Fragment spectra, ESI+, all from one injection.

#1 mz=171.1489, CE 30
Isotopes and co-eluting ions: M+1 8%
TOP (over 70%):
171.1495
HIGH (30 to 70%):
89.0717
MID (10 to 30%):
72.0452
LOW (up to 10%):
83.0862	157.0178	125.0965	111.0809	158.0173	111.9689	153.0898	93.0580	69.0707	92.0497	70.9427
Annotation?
Tentatively 3-Cyclohexyl-1,1-dimethylurea, CN(C)C(=O)NC1CCCCC1 (C9H18N2O, [M+H]+). (p = 0.64). tR 371 s.
Possible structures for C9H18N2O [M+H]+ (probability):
0.64 3-Cyclohexyl-1,1-dimethylurea, CN(C)C(=O)NC1CCCCC1
0.36 other
Annotated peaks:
171.1495: C9H19N2O+ precursor
125.0965: C8H13O+
111.0809: C7H11O+
89.0717: C3H9N2O+
83.0862: C6H11+
72.0452: C3H6NO+

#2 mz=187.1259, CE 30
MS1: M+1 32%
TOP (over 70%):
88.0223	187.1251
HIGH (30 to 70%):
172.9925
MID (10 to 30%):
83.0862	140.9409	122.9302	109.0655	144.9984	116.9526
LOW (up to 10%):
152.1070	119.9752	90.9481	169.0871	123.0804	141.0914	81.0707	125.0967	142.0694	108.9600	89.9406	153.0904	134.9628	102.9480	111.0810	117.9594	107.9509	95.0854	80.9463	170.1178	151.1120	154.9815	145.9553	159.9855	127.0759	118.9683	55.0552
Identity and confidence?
Fragments with one fitting formula: 83.0862 C6H11+, 81.0707 C6H9+. tR 371 s.

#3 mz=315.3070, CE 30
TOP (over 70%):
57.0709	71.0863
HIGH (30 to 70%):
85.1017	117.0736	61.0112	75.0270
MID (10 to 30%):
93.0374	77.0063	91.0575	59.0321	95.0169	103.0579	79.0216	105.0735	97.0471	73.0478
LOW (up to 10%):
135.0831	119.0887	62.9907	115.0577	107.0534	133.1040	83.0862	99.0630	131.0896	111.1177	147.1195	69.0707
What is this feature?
Fragments with one fitting formula: 111.1177 C8H15+, 85.1017 C6H13+, 83.0862 C6H11+, 71.0863 C5H11+. tR 371 s.

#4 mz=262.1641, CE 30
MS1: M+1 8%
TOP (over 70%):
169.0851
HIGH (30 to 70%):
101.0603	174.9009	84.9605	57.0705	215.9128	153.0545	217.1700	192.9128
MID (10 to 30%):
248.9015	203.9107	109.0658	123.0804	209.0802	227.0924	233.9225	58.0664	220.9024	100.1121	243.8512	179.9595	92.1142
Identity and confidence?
Ion formula probably C12H24NO5+. tR 372 s.

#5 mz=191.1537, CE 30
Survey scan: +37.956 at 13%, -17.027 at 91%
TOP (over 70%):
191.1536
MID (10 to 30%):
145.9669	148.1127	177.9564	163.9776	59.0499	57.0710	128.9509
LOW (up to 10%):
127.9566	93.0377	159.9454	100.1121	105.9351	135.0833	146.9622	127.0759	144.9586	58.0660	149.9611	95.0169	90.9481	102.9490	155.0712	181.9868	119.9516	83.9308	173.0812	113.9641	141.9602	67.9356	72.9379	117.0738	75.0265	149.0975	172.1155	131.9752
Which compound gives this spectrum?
Fragments with one fitting formula: 148.1127 C10H14N+, 100.1121 C6H14N+, 58.0660 C3H8N+. tR 373 s.

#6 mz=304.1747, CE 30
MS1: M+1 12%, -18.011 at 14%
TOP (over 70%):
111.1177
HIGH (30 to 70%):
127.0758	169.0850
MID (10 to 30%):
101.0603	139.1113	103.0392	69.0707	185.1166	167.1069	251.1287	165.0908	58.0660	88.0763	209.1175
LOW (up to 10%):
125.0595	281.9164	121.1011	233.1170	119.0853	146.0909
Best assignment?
Likely formula C14H22O6 ([M+NH4]+, ion C14H26NO6+). (p = 0.86). tR 373 s.
Annotated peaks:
251.1287: C14H19O4+
209.1175: C12H17O3+
167.1069: C10H15O2+
165.0908: C10H13O2+
139.1113: C9H15O+
127.0758: C7H11O2+
125.0595: C7H9O2+
121.1011: C9H13+
119.0853: C9H11+
111.1177: C8H15+
103.0392: C4H7O3+
101.0603: C5H9O2+
69.0707: C5H9+

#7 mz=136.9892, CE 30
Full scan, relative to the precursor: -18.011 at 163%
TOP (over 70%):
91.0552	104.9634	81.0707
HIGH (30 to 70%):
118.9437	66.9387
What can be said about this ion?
Likely iron adduct ion: FeC2H9O3+. A better scan would help confirm this. (p = 0.95). tR 373 s.

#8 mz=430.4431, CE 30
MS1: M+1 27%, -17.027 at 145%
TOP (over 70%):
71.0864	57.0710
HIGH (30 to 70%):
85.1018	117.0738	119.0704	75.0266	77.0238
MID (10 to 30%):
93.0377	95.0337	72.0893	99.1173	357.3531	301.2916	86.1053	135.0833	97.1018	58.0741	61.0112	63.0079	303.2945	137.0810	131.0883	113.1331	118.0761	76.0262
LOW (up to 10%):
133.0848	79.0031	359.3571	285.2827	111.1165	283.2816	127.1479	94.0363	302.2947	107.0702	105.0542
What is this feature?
Fragments with one fitting formula: 119.0704 C5H11O3+, 113.1331 C8H17+, 107.0702 C4H11O3+, 99.1173 C7H15+, 97.1018 C7H13+, 85.1018 C6H13+, 77.0238 C2H5O3+, 71.0864 C5H11+. tR 373 s.

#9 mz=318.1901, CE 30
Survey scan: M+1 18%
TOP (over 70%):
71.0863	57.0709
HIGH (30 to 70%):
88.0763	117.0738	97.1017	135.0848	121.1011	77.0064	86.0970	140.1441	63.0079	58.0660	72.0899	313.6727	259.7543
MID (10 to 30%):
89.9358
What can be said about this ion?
Ion formula probably C15H28NO6+. (p = 0.61). tR 373 s.
Annotated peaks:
140.1441: C9H18N+
121.1011: C9H13+
97.1017: C7H13+
88.0763: C4H10NO+
86.0970: C5H12N+
71.0863: C5H11+
63.0079: CH3O3+
58.0660: C3H8N+
57.0709: C4H9+

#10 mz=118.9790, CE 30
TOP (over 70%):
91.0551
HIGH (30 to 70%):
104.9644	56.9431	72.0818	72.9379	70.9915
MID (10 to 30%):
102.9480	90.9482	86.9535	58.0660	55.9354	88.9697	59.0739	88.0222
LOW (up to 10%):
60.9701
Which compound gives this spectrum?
Reads as inorganic or metal-containing ion. (p = 0.80). tR 373 s.

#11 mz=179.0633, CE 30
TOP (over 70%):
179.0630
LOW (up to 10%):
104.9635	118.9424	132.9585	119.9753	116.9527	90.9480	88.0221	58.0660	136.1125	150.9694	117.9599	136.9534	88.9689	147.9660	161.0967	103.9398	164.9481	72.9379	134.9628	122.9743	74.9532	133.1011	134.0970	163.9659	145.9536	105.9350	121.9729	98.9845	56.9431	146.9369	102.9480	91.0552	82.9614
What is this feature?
Reads as inorganic or metal-containing ion. (p = 0.80). tR 374 s.

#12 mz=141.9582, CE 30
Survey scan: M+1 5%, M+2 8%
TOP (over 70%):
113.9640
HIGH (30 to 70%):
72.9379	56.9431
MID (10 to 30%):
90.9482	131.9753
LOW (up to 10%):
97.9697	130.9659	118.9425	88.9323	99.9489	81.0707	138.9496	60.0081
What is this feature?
Reads as inorganic or metal-containing ion. (p = 0.80). tR 374 s.

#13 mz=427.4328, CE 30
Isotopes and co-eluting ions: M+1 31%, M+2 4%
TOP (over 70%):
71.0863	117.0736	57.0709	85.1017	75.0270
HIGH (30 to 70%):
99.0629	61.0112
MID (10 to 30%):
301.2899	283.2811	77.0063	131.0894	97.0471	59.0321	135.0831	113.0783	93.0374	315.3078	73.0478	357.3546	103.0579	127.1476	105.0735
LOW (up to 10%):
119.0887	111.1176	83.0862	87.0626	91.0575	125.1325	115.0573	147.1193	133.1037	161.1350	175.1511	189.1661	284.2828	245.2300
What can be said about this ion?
Fragments with one fitting formula: 125.1325 C9H17+, 111.1176 C8H15+, 85.1017 C6H13+, 83.0862 C6H11+, 71.0863 C5H11+. tR 375 s.

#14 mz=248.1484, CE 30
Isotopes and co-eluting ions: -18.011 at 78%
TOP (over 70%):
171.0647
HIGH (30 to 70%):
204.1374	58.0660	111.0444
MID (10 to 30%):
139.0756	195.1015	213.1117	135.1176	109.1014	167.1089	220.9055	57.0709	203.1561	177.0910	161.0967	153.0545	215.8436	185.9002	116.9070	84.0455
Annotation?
Ion formula C11H22NO5+; adduct and structure open. A better scan would help confirm this. tR 375 s.

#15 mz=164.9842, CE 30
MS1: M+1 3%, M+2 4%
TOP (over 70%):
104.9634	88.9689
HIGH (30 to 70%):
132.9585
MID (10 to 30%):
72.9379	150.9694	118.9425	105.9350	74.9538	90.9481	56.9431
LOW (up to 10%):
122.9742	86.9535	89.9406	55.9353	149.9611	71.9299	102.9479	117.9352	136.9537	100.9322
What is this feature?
Reads as inorganic or metal-containing ion. (p = 0.80). tR 375 s.

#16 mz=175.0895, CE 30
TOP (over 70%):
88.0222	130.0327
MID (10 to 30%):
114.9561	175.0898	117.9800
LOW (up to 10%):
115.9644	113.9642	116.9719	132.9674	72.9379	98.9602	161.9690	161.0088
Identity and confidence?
Likely formula C7H14N2OS ([M+H]+, ion C7H15N2OS+). (p = 0.88). tR 375 s.
Possible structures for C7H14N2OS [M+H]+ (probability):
0.36 N,N-dimethylmorpholine-4-carbothioamide, CN(C)C(=S)N1CCOCC1
0.64 other
Annotated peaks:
175.0898: C7H15N2OS+ precursor
130.0327: C5H8NOS+
88.0222: C3H6NS+

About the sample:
Species: Homo sapiens
Acquired on: Agilent 6545 QTOF
Genotype: control (empty vector)
Strain: MDA-MB-231
Material: breast cancer cells
Extract: 80% methanol
Sample: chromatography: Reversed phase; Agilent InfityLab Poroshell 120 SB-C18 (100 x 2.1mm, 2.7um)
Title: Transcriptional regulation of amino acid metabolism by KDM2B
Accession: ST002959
